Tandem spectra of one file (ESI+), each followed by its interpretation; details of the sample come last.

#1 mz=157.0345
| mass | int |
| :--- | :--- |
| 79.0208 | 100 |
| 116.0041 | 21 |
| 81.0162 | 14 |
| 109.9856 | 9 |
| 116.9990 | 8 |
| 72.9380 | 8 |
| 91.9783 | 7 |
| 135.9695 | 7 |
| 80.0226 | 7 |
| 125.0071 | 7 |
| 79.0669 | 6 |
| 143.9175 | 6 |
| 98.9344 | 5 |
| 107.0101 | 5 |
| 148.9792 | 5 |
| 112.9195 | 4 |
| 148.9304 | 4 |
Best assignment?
Best ion formula, uncertain: C4H13O2S2+. The call may need more than this one scan. tR 50 s.

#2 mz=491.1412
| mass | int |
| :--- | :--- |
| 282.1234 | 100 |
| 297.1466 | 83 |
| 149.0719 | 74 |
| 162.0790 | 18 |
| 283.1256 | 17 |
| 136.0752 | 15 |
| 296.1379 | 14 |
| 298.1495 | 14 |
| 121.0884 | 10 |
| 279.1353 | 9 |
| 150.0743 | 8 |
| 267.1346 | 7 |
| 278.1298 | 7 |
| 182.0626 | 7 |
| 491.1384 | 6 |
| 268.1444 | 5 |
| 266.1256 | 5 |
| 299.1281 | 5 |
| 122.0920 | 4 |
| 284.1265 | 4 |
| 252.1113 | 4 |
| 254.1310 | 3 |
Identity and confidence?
Fragments: 282.1234 C16H16N3O2+, 136.0752 C8H10NO+. Ion C22H27N4O5S2+, likely [M]+ of C22H27N4O5S2; structure open. tR 214 s.

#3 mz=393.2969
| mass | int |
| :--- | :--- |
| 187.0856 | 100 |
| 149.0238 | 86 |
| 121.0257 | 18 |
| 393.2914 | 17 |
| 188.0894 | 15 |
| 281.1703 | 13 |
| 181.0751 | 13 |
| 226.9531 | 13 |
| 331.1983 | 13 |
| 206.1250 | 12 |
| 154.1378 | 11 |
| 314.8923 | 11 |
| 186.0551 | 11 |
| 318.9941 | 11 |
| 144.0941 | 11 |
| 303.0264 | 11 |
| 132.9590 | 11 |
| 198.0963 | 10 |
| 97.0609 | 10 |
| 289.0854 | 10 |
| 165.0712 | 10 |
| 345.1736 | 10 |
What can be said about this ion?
Best ion formula, uncertain: C22H42NaO4+. The call may need more than this one scan. Some main peaks are unassigned, so the spectrum may be mixed. tR 220 s.

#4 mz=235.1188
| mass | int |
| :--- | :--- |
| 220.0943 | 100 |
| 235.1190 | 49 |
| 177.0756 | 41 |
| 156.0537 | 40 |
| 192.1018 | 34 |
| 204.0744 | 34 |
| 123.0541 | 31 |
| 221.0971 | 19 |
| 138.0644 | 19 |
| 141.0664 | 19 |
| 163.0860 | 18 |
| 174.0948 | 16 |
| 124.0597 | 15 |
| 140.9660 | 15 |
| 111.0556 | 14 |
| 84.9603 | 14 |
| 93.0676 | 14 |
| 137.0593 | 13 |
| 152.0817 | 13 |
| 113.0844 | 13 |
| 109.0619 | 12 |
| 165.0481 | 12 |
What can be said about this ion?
Ion formula C11H15N4O2+; adduct and structure open. A better scan would help confirm this. tR 224 s.

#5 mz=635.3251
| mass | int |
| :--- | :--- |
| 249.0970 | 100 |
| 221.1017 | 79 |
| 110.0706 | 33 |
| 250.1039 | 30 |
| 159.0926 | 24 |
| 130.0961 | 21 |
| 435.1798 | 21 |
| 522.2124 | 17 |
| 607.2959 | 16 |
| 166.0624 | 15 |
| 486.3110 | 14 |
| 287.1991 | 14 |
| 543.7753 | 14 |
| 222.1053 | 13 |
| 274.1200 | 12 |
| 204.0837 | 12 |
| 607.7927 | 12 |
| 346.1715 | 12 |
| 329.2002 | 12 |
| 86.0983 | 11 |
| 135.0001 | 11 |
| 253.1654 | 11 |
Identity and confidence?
Neutral losses: C2H4 to 607.2959. Small ions: 110.0706 C5H8N3+. Commonly read as 110.0706 (histidine immonium), though other structures fit. tR 234 s.

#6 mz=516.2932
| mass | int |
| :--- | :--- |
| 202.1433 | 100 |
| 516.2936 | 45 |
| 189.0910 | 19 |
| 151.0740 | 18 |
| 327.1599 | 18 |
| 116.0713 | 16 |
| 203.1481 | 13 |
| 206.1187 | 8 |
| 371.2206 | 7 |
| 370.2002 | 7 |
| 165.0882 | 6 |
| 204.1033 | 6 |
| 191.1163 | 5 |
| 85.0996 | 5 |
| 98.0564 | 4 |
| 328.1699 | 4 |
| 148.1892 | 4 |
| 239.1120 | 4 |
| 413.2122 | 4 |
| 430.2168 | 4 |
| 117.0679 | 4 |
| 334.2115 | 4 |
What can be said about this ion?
Main product ions: 327.1599 C20H23O4+, 202.1433 C10H20NO3+, 189.0910 C12H13O2+, 116.0713 C5H10NO2+. [M]+ of C29H42NO7, probably COc1ccc(CC2c3cc(OC)c(OC)cc3CC[N+]2(C)CCC(=O)OCCCCCO)cc1OC. Likely class: Isoquinolines and derivatives. tR 234 s.
Chance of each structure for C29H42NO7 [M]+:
- COc1ccc(CC2c3cc(OC)c(OC)cc3CC[N+]2(C)CCC(=O)OCCCCCO)cc1OC, p=0.72
- something else, p=0.28

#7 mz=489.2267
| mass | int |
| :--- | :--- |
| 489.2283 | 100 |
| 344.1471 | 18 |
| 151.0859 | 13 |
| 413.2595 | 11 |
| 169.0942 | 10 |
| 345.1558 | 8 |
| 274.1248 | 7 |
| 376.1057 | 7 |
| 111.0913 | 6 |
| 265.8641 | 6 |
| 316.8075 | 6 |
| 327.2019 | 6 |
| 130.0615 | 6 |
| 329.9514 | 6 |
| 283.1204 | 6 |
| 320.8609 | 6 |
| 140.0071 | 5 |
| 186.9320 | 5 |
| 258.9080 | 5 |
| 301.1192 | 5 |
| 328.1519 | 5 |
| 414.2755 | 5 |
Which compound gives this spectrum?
[M+H]+ of C23H32N6O4S; best candidate, uncertain: Vardenafil, CCCc1nc(C)c2c(=O)nc(-c3cc(S(=O)(=O)N4CCN(CC)CC4)ccc3OCC)[nH]n12. A better scan would help confirm this. tR 236 s.
Chance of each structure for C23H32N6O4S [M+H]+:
- Vardenafil, CCCc1nc(C)c2c(=O)nc(-c3cc(S(=O)(=O)N4CCN(CC)CC4)ccc3OCC)[nH]n12, p=0.54
- something else, p=0.46

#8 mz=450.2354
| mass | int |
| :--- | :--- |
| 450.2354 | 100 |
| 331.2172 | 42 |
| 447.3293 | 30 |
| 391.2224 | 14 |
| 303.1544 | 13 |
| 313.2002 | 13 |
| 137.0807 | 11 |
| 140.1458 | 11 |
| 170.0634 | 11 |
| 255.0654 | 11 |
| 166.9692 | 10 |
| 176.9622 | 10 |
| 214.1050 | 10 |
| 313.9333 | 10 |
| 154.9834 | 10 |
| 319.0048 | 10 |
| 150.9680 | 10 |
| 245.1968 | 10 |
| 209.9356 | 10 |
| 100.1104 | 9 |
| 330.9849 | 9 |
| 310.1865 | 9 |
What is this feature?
Ion formula C24H33N3NaO4+; adduct and structure open. Another ion of the same compound would help confirm this. tR 240 s.

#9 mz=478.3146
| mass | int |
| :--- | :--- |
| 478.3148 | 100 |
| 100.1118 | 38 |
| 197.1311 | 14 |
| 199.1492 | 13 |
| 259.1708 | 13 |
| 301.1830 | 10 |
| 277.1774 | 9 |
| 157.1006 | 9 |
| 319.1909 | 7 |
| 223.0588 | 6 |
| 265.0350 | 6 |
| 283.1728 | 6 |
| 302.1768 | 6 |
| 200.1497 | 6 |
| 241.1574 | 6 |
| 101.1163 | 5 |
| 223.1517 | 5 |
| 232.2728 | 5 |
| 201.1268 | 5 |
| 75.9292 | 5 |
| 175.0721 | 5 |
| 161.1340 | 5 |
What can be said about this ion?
Small ions: 157.1006 C12H13+, 100.1118 C6H14N+. tR 243 s.

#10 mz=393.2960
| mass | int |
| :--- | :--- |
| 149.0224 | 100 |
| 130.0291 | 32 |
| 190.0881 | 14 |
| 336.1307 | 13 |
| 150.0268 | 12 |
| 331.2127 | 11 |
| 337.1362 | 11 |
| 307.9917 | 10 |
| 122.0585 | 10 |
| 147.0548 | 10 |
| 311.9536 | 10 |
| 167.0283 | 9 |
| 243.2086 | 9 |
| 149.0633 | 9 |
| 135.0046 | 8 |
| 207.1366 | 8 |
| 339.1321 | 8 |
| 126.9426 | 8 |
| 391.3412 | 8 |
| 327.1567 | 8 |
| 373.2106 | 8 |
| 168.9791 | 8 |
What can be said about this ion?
Best ion formula, uncertain: C22H42NaO4+. The call may need more than this one scan. Some main peaks are unassigned, so the spectrum may be mixed. tR 256 s.

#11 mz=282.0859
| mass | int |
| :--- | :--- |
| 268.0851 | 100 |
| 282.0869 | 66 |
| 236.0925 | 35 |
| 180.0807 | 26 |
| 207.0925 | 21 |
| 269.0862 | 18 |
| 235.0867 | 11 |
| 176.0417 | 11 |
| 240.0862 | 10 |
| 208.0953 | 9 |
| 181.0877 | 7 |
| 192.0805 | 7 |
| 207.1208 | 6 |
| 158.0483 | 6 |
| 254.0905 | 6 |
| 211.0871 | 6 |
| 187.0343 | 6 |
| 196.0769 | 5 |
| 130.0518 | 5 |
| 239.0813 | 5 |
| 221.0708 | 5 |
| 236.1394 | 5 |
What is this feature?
Peaks explained: 207.0925 C14H11N2+, 192.0805 C14H10N+, 180.0807 C13H10N+. [M+H]+ of C15H11N3O3, probably Nitrazepam, O=C1CN=C(c2ccccc2)c2cc([N+](=O)[O-])ccc2N1. tR 267 s.

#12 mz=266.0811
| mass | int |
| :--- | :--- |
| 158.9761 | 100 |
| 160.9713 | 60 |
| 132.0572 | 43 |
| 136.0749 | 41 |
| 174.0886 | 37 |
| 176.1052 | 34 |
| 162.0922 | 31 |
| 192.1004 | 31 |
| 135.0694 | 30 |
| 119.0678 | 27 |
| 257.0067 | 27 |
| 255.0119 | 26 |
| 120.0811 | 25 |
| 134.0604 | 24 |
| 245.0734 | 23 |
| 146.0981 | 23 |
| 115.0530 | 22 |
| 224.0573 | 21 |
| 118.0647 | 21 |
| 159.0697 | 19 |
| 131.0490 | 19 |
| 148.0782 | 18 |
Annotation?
Small ions: 118.0647 C8H8N+. tR 273 s.

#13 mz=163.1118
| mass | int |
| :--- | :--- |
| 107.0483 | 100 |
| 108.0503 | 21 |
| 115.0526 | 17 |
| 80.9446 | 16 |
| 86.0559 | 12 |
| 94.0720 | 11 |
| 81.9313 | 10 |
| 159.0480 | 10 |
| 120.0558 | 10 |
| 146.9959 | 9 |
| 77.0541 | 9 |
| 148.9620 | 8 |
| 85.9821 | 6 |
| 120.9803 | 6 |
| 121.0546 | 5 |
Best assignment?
Neutral losses: C4H8 to 107.0483. Ion C11H15O+, likely [M+H]+ of C11H14O; structure open. tR 280 s.

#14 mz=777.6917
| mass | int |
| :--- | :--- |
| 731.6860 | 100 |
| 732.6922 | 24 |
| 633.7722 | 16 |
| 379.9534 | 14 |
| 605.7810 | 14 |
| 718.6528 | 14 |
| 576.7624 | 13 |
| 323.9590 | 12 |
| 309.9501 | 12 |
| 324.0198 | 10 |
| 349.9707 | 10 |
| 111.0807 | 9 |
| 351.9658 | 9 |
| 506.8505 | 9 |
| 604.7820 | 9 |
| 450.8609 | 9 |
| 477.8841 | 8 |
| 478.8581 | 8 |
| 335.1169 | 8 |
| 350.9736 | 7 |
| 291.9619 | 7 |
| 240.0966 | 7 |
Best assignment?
Neutral losses: CH2O2 to 731.6860. Ion formula C47H94NaO6+; adduct and structure open. A better scan would help confirm this. tR 288 s.

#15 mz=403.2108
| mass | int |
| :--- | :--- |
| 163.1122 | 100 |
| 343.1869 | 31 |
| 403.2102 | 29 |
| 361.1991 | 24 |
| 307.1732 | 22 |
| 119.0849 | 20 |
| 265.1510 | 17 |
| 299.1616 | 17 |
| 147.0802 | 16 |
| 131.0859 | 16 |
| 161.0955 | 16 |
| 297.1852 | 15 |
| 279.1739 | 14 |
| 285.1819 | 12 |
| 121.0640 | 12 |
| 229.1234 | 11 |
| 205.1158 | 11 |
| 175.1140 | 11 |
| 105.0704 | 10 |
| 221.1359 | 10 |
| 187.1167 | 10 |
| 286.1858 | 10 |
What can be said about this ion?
Neutral losses: C2H2O to 361.1991. Peaks explained: 361.1991 C21H29O5+, 163.1122 C11H15O+, 119.0849 C9H11+. Ion C23H31O6+, likely [M+H]+ of C23H30O6; structure open. tR 305 s.
Chance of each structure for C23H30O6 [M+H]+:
- Cortisone acetate, CC(=O)OCC(=O)C1(O)CCC2C3CCC4=CC(=O)CCC4(C)C3C(=O)CC21C, p=0.30
- CC(=O)OCC(=O)C1(O)C(O)CC2C3CCC4=CC(=O)CCC4(C)C3=CCC21C, p=0.09
- CC(=O)OCC(=O)C12OC1CC1C3CCC4=CC(=O)CCC4(C)C3C(O)CC12C, p=0.05
- something else, p=0.56

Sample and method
Instrument: maXis
Preparation in this study: 137 standards mixed equimolar at 10 uM, diluted 1:10 to 100 pM, injected in triplicate with washes; Bruker maXis, positive mode.
Dose: 100nM
Method: maXis, positive mode
Material: 137 standards mixture
Run type: standard
Data set: 137 Standards maXis No Background Positive
Accession: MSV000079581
